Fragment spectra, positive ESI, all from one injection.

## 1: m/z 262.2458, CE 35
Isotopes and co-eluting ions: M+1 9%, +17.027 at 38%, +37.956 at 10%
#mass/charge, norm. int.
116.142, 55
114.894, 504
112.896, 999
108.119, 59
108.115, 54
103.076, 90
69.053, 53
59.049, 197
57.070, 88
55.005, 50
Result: The ion is C15H33O3+. The selected precursor is its M+1 isotope peak. Retention time: 5.4 min.

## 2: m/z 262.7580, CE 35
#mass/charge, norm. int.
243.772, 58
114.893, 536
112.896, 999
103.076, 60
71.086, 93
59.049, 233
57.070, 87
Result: No confident formula. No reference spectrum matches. The spectrum may be mixed. Retention time: 5.4 min.

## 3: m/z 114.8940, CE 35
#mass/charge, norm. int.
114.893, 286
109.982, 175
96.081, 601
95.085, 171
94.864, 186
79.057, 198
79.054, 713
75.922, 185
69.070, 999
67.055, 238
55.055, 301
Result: No confident formula. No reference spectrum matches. The spectrum may be mixed. Retention time: 5.4 min.

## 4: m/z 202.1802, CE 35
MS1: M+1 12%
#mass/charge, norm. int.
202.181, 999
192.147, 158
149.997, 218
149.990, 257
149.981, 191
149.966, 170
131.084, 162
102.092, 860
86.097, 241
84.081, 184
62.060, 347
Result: Assigned ions: 102.092 C5H12NO+, 62.060 C2H8NO+. Likely 4-Hydroxy-1-(2-hydroxyethyl)-2,2,6,6-tetramethylpiperidine, CC1(C)CC(O)CC(C)(C)N1CCO (C11H23NO2, [M+H]+). Retention time: 5.4 min.
Possible structures for C11H23NO2 [M+H]+ (probability): 4-Hydroxy-1-(2-hydroxyethyl)-2,2,6,6-tetramethylpiperidine, CC1(C)CC(O)CC(C)(C)N1CCO (76%) | not listed (24%)

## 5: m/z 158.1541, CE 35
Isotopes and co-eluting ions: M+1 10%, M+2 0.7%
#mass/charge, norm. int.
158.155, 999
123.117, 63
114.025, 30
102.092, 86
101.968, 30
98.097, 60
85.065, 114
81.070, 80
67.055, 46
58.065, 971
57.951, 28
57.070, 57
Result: Fragment formulas: 102.092 C5H12NO+, 85.065 C5H9O+, 81.070 C6H9+, 58.065 C3H8N+. Likely 2,2,6,6-Tetramethyl-4-piperidinol, CC1(C)CC(O)CC(C)(C)N1 (C9H19NO, [M+H]+). Retention time: 5.4 min.
Possible structures for C9H19NO [M+H]+ (probability): 2,2,6,6-Tetramethyl-4-piperidinol, CC1(C)CC(O)CC(C)(C)N1 (76%) | not listed (24%)

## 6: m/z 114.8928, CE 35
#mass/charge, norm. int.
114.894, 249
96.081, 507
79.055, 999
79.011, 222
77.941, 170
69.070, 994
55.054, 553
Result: No confident formula. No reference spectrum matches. Retention time: 5.4 min.

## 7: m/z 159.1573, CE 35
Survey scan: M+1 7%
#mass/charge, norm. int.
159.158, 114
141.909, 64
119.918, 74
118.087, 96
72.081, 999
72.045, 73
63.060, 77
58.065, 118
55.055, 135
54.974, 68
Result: Likely formula C9H19NO ([M+H]+, ion C9H20NO+). The selected precursor is its M+1 isotope peak. Retention time: 5.4 min.

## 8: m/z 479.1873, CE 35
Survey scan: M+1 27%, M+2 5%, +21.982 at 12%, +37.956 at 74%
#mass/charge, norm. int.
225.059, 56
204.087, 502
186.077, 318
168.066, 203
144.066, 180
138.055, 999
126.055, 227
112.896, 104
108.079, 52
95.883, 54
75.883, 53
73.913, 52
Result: Main product ions: 204.087 C8H14NO5+, 138.055 C7H8NO2+. Likely (NAG)(NAM)-None, CC(=O)NC1C(OC2C(CO)OC(O)C(NC(C)=O)C2OC(C)C(=O)O)OC(CO)C(O)C1O or a close isomer (C19H32N2O13, [M+H-H2O]+). Retention time: 5.4 min.
Possible structures (probability): (NAG)(NAM)-None, CC(=O)NC1C(OC2C(CO)OC(O)C(NC(C)=O)C2OC(C)C(=O)O)OC(CO)C(O)C1O as [M+H-H2O]+ (48%) | (NAG)(anNAM)-None, CC(=O)NC1C(OC2C3COC(O3)C(NC(C)=O)C2OC(C)C(=O)O)OC(CO)C(O)C1O as [M+H]+ (7%) | beta-MurNAc-(1->4)-GlcpNAc, CC(=O)NC1C(O)OC(CO)C(OC2OC(CO)C(O)C(OC(C)C(=O)O)C2NC(C)=O)C1O as [M+H-H2O]+ (7%) | CC(=O)NC1C(OC(=O)C(C)OC2C(O)C(CO)OC(O)C2NC(C)=O)OC(CO)C(O)C1O as [M+H-H2O]+ (3%) | not listed (35%)

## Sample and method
Organism or sample type: Vibrio cholerae
Acquired on: Thermo Fusion Orbitrap
Strain: N16961 background
Material: bacterial cells
Method: hilic pos
Sample: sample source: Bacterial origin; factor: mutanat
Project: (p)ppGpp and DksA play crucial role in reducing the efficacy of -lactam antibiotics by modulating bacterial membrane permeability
